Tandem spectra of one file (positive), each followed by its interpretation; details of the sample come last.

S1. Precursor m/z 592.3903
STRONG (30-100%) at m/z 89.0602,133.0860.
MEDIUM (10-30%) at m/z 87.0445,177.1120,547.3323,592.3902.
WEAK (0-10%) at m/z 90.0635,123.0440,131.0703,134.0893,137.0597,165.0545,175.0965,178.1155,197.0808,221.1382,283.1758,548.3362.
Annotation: Losses from the precursor: C2H7N to 547.3323. Main product ions: 177.1120 C8H17O4+, 133.0860 C6H13O3+, 89.0602 C4H9O2+. Ion C26H58NO13+, likely [M+NH4]+ of C26H54O13; structure open. Likely class: Organooxygen compounds. RT = 2.4 min.
Chance of each structure for C26H54O13 [M+NH4]+: CCOCCOCCOCCOCCOCCOCCOCCOCCOCCOCCOCCOCCO (43%); OCCOCCOCCOCCOCCOCCCCOCCOCCOCCOCCOCCOCCO (5%); other (52%)

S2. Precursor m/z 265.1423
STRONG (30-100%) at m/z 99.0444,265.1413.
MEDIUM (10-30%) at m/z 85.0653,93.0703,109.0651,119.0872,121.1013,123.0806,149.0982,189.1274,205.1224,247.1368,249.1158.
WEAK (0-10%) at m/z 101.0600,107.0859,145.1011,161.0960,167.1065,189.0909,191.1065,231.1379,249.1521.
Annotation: Losses from the precursor: C2H4O2 to 205.1224. Fragments with one fitting formula: 145.1011 C11H13+, 121.1013 C9H13+, 109.0651 C7H9O+, 107.0859 C8H11+, 101.0600 C5H9O2+, 99.0444 C5H7O2+, 93.0703 C7H9+, 85.0653 C5H9O+. No formula scored well. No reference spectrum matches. RT = 2.4 min

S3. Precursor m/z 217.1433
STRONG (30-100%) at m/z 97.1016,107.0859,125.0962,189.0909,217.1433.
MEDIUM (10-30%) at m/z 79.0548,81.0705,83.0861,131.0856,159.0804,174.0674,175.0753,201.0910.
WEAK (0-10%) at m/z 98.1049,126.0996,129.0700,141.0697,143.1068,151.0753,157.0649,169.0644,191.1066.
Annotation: Fragments: 125.0962 C8H13O+, 97.1016 C7H13+. Ion C11H21O4+, likely [M+H]+ of C11H20O4; structure open. RT = 2.3 min

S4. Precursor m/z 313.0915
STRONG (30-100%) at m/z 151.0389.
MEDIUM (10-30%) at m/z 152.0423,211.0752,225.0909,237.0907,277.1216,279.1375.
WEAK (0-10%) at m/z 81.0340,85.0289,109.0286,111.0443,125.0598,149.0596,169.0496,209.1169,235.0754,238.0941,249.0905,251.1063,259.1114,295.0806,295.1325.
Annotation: Losses from the precursor: C6H10O5 to 151.0389. Fragment formulas: 151.0389 C8H7O3+, 81.0340 C5H5O+. Best ion formula, uncertain: C14H17O8+. RT = 2.4 min

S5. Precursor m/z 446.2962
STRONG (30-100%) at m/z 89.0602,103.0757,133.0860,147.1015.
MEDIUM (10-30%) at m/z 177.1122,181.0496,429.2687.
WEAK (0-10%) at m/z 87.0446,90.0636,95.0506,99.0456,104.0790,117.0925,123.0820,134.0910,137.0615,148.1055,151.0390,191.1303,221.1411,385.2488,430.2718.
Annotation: Fragments: 133.0860 C6H13O3+, 103.0757 C5H11O2+, 89.0602 C4H9O2+. Likely nonaethylene glycol monomethyl ether, COCCOCCOCCOCCOCCOCCOCCOCCOCCO (C19H40O10, [M+NH4]+). Likely class: Organooxygen compounds. RT = 2.4 min.
Chance of each structure for C19H40O10 [M+NH4]+: nonaethylene glycol monomethyl ether, COCCOCCOCCOCCOCCOCCOCCOCCOCCO (72%); other (28%)

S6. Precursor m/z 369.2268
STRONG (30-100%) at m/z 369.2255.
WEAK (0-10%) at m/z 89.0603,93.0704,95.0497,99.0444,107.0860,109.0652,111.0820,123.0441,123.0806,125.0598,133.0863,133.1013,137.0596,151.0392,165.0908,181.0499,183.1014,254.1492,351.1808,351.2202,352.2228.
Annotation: Best ion formula, uncertain: C20H33O6+. A better scan would help confirm this. RT = 2.4 min

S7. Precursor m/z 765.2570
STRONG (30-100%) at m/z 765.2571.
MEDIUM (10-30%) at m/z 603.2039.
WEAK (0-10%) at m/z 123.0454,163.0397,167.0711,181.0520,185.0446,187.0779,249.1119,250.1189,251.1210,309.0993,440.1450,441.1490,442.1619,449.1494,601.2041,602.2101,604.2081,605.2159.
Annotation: Losses from the precursor: C6H10O5 to 603.2039. Peaks explained: 603.2039 C28H36NaO13+, 249.1119 C14H17O4+, 185.0446 C8H9O5+. [M+Na]+ of C34H46O18; probably Eleutheroside E, COc1cc(C2OCC3C(c4cc(OC)c(OC5OC(CO)C(O)C(O)C5O)c(OC)c4)OCC23)cc(OC)c1OC1OC(CO)C(O)C(O)C1O or a near isomer. Likely class: Lignan glycosides. RT = 2.3 min.
Chance of each structure for C34H46O18 [M+Na]+: Eleutheroside E, COc1cc(C2OCC3C(c4cc(OC)c(OC5OC(CO)C(O)C(O)C5O)c(OC)c4)OCC23)cc(OC)c1OC1OC(CO)C(O)C(O)C1O (82%); other (18%)

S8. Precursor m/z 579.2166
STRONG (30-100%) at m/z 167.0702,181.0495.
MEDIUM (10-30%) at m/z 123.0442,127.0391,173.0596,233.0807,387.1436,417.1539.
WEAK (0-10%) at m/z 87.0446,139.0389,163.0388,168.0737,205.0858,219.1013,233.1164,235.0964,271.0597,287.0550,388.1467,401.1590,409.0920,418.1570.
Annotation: Fragments with one fitting formula: 139.0389 C7H7O3+, 127.0391 C6H7O3+, 123.0442 C7H7O2+, 87.0446 C4H7O2+. No formula scored well. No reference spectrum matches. RT = 2.3 min

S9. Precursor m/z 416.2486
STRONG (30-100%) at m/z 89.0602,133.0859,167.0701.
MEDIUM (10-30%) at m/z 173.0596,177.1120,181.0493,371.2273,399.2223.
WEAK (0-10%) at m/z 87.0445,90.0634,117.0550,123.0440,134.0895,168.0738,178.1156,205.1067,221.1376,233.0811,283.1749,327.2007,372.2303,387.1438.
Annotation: Losses from the precursor: NH3 to 399.2223, CH3NO to 371.2273. Peaks explained: 371.2273 C16H35O9+, 167.0701 C9H11O3+, 133.0859 C6H13O3+, 89.0602 C4H9O2+. Ion C17H38NO10+, likely [M+NH4]+ of C17H34O10; structure open. RT = 2.3 min.
Chance of each structure for C17H34O10 [M+NH4]+: O=C(O)CCOCCOCCOCCOCCOCCOCCOCCO (17%); O=COCCOCCOCCOCCOCCOCCOCCOCCO (in silico) (8%); other (75%)

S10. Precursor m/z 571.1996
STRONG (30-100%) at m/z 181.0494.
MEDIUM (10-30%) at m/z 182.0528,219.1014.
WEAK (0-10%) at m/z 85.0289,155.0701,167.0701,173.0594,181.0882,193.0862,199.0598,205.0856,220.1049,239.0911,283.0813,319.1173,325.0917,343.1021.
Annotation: Ion C26H35O14+, likely [M+H]+ of C26H34O14; structure open. RT = 2.3 min

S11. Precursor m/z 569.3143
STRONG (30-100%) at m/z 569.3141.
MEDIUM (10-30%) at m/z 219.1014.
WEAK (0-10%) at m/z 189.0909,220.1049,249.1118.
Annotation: Likely dodecaethylene glycol, OCCOCCOCCOCCOCCOCCOCCOCCOCCOCCOCCOCCO (C24H50O13, [M+Na]+). Likely class: Organooxygen compounds. This ion alone may not settle the call. RT = 2.4 min

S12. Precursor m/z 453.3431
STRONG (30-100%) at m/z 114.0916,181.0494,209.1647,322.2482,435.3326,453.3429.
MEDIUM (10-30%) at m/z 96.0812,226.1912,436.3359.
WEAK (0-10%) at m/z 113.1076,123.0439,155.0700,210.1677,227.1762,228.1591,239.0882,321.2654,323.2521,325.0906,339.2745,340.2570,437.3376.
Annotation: Losses from the precursor: H2O to 435.3326. Main product ions: 435.3326 C24H43N4O3+, 181.0494 C9H9O4+. Best ion formula, uncertain: C24H45N4O4+. RT = 2.4 min

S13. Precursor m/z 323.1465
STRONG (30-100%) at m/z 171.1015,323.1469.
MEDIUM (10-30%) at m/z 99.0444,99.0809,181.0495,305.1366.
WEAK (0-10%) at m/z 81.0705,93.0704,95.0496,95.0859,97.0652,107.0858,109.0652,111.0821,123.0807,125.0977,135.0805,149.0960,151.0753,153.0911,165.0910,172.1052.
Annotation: Losses from the precursor: H2O to 305.1366. Best ion formula, uncertain: C15H24NaO6+. A better scan would help confirm this. RT = 2.5 min

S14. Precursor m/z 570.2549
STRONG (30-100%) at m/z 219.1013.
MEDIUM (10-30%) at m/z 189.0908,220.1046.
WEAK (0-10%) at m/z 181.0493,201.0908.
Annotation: Main product ions: 219.1013 C13H15O3+, 189.0908 C12H13O2+, 181.0493 C9H9O4+. Tentatively 5'-Methoxyisolariciresinol 3alpha-O-beta-glucopyranoside, COc1cc2c(cc1O)C(c1cc(OC)c(O)c(OC)c1)C(COC1OC(CO)C(O)C(O)C1O)C(CO)C2 or a related isomer (C27H36O12, [M+NH4]+). Likely class: Lignan glycosides. RT = 2.4 min.
Chance of each structure for C27H36O12 [M+NH4]+: 5'-Methoxyisolariciresinol 3alpha-O-beta-glucopyranoside, COc1cc2c(cc1O)C(c1cc(OC)c(O)c(OC)c1)C(COC1OC(CO)C(O)C(O)C1O)C(CO)C2 (18%); Lyoniside, COc1cc(C2c3c(cc(OC)c(O)c3OC)CC(CO)C2COC2OCC(O)C(O)C2O)cc(OC)c1O (13%); other (69%)

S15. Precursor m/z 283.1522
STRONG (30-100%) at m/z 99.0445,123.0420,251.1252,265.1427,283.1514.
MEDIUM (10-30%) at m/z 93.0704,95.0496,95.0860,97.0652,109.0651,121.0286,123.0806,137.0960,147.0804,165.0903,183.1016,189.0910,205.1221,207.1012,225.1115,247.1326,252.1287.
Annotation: Losses from the precursor: H2O to 265.1427, CH4O to 251.1252, 2 H2O to 247.1326. Ion C13H24NaO5+, likely [M+Na]+ of C13H24O5; structure open. A better scan would help confirm this. RT = 2.4 min

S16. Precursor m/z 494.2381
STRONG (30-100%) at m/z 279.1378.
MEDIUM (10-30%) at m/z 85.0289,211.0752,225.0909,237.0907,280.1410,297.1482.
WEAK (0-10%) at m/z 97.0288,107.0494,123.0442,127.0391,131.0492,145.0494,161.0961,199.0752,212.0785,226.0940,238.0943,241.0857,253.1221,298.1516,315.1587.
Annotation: Fragment formulas: 297.1482 C19H21O3+, 225.0909 C15H13O2+, 211.0752 C14H11O2+, 85.0289 C4H5O2+. Ion C25H36NO9+, likely [M+NH4]+ of C25H32O9; structure open. RT = 2.4 min

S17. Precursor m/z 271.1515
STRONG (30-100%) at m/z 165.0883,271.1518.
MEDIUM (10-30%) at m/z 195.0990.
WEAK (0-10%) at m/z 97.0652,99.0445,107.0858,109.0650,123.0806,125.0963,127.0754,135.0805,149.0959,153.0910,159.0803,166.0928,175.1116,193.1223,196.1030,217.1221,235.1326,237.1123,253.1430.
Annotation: Candidate ion formulas, none certain: C12H24NaO5+, score 0.22. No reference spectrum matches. RT = 2.4 min

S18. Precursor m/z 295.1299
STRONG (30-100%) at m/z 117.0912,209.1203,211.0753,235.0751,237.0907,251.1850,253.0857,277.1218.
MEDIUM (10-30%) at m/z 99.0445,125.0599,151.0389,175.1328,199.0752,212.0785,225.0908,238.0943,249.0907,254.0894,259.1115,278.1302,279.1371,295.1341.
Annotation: Fragments with one fitting formula: 125.0599 C7H9O2+, 117.0912 C6H13O2+, 99.0445 C5H7O2+. No formula scored well. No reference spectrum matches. RT = 2.5 min

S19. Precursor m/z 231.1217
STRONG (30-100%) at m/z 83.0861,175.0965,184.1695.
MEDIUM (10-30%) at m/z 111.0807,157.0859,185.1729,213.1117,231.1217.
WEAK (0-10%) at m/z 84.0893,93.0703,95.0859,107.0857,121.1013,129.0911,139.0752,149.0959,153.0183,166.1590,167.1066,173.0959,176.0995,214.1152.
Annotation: Losses from the precursor: H2O to 213.1117. Peaks explained: 175.0965 C8H15O4+, 111.0807 C7H11O+, 83.0861 C6H11+. Ion C11H19O5+, likely [M+H]+ of C11H18O5; structure open. RT = 2.3 min.
Chance of each structure for C11H18O5 [M+H]+: 8-(oxiran-2-ylmethoxy)-8-oxooctanoic acid, O=C(O)CCCCCCC(=O)OCC1CO1 (23%); other (77%)

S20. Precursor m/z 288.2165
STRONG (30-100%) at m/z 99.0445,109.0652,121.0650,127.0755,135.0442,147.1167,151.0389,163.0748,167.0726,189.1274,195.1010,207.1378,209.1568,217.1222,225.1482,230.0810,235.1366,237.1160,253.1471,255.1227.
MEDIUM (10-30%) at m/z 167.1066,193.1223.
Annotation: Ion C15H30NO4+, likely [M+NH4]+ of C15H26O4; structure open. A better scan would help confirm this. RT = 2.3 min

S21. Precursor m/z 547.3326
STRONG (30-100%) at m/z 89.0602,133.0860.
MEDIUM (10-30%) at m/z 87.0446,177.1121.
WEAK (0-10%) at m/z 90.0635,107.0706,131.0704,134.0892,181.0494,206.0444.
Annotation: Assigned ions: 133.0860 C6H13O3+, 89.0602 C4H9O2+. Likely dodecaethylene glycol, OCCOCCOCCOCCOCCOCCOCCOCCOCCOCCOCCOCCO (C24H50O13, [M+H]+). Likely class: Organooxygen compounds. RT = 2.4 min.
Chance of each structure for C24H50O13 [M+H]+: dodecaethylene glycol, OCCOCCOCCOCCOCCOCCOCCOCCOCCOCCOCCOCCO (84%); other (16%)

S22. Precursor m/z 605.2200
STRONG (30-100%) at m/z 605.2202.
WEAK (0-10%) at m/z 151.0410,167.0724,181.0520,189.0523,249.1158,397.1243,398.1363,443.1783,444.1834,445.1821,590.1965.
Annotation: Peaks explained: 445.1821 C22H30NaO8+, 189.0523 C9H10NaO3+. [M+Na]+ of C28H38O13; probably Lyoniresinol 9'-glucoside, COc1cc(C2c3c(cc(OC)c(O)c3OC)CC(CO)C2COC2OC(CO)C(O)C(O)C2O)cc(OC)c1O or a near isomer. Likely class: Lignan glycosides. RT = 2.4 min.
Chance of each structure for C28H38O13 [M+Na]+: Lyoniresinol 9'-glucoside, COc1cc(C2c3c(cc(OC)c(O)c3OC)CC(CO)C2COC2OC(CO)C(O)C(O)C2O)cc(OC)c1O (75%); Lyoniresinol 9-glucoside, COc1cc(C2c3c(cc(OC)c(O)c3OC)CC(COC3OC(CO)C(O)C(O)C3O)C2CO)cc(OC)c1O (8%); other (17%)

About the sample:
Species named by the depositors: Bike
Instrument: Q Exactive
Preparation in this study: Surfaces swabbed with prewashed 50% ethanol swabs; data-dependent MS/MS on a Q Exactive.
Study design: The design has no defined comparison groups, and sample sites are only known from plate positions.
Setting: bike and helmet surfaces
Material: swab of bike, helmet or lock surface
Extract: 50% ethanol swab
Study: Wide MS Course Human Habitat Group 1
